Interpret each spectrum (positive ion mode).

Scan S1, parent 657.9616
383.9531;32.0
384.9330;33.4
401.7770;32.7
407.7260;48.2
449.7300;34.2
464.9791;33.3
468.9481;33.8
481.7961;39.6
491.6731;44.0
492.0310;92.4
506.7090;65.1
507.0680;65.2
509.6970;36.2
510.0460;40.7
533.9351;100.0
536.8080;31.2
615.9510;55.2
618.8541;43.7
Likely inorganic or metal-containing ion. Observed at 55.6 min.

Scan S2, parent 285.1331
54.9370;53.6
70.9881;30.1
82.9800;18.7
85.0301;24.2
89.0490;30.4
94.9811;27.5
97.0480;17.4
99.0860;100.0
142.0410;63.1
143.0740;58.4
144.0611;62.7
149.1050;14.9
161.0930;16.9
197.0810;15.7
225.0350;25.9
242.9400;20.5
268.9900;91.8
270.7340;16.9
Tentative composition C14H21O6+. This spectrum alone may not be enough to confirm it. Some main peaks are unassigned, so the spectrum may be mixed. Observed at 55.6 min.

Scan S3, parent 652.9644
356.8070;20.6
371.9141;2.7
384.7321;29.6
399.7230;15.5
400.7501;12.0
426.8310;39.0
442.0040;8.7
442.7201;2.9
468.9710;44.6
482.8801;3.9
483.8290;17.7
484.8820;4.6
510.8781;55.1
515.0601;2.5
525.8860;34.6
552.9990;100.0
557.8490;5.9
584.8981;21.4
Likely inorganic or metal-containing ion. Observed at 55.6 min.

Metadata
Sample origin: Homo sapiens
Instrument: Orbitrap Eclipse
Material: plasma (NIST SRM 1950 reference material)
Method: MS/MS in quadrupole linear ion trap
Title: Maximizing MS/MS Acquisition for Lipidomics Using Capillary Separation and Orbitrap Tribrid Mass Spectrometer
Tags: lipidomics, nanoLC, tribrid instrument
